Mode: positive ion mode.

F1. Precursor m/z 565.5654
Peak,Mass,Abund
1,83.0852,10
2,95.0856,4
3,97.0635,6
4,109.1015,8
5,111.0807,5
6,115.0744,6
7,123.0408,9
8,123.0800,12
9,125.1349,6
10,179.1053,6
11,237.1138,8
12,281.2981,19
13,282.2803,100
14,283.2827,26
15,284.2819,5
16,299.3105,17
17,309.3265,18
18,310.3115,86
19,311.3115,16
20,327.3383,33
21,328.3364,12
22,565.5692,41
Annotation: Tentatively N-[2-(hexadecanoylamino)ethyl]octadecanamide, CCCCCCCCCCCCCCCCCC(=O)NCCNC(=O)CCCCCCCCCCCCCCC or a related isomer (C36H72N2O2, [M+H]+). A better scan would help confirm this. Estimated probability 0.69. Retention 592 s.
Peak assignments: 565.5692 = C36H73N2O2+ (precursor) | 327.3383 = C20H43N2O+ | 310.3115 = C20H40NO+ | 309.3265 = C20H41N2+ | 282.2803 = C18H36NO+ | 123.0800 = C8H11O+ | 111.0807 = C7H11O+ | 109.1015 = C8H13+ | 95.0856 = C7H11+ | 83.0852 = C6H11+
Ranked candidates for C36H72N2O2 [M+H]+: N-[2-(hexadecanoylamino)ethyl]octadecanamide, CCCCCCCCCCCCCCCCCC(=O)NCCNC(=O)CCCCCCCCCCCCCCC: 0.69 | none of these: 0.31

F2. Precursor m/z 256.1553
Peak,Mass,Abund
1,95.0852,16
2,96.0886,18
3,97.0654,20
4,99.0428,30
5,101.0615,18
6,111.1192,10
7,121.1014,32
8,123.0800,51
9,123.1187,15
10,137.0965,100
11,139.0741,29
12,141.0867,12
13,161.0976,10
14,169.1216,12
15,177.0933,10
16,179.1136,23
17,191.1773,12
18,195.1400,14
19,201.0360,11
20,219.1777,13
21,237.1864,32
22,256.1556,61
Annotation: Best ion formula, uncertain: C13H22NO4+. Retention 593 s.

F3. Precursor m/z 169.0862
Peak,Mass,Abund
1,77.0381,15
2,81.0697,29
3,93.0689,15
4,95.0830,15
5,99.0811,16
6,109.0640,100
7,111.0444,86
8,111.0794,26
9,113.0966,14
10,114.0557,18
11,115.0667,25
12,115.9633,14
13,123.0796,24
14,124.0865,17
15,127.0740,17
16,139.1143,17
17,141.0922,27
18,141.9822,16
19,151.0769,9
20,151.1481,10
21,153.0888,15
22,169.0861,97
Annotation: C9H13O3+; most likely C9H12O3 as [M+H]+. No structure assigned. Estimated probability 0.80. Retention 595 s.
Peak assignments: 169.0861 = C9H13O3+ (precursor) | 141.0922 = C8H13O2+ (CO lost) | 113.0966 = C7H13O+ (C2O2 lost) | 111.0444 = C6H7O2+ (C3H6O lost) | 109.0640 = C7H9O+ (C2H4O2 lost) | 99.0811 = C6H11O+ (C3H2O2 lost) | 81.0697 = C6H9+ (C3H4O3 lost) | 77.0381 = C6H5+ (C3H8O3 lost)
Ranked candidates for C9H12O3 [M+H]+: 2-(3-oxobutyl)cyclopentane-1,3-dione, CC(=O)CCC1C(=O)CCC1=O: 0.12 | 3-[(E)-pent-1-enyl]oxolane-2,5-dione, CCCC=CC1CC(=O)OC1=O: 0.07 | 8-oxaspiro[4.5]decane-7,9-dione, O=C1CC2(CCCC2)CC(=O)O1: 0.04 | 3-[(E)-but-1-enyl]-4-methyloxolane-2,5-dione, CCC=CC1C(=O)OC(=O)C1C: 0.03 | none of these: 0.74

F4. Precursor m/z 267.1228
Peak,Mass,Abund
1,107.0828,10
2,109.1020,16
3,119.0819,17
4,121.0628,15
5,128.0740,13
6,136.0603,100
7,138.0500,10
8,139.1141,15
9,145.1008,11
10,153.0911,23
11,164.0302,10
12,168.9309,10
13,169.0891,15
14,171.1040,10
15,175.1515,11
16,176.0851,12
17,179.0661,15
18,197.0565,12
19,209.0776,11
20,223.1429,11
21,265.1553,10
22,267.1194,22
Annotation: Best ion formula, uncertain: C12H20NaO5+. The call may need more than this one scan. Much of the strong signal is not assigned to this ion. Retention 599 s.

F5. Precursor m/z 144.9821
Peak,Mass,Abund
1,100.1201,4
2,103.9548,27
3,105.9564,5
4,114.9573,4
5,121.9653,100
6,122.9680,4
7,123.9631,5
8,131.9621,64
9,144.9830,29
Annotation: Likely inorganic or metal-containing ion. Estimated probability 0.80. Retention 599 s.

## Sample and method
Species: Eggerthella lenta
Instrument: maXis
Preparation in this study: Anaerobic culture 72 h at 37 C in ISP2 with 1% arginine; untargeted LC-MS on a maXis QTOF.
Sample: strain: 16A; time: 72 h; method: maXis; medium: ISP2 with 1% arginine; setting: anaerobic, 37 C
Project: UCSF E lenta cultures of 30 isolates
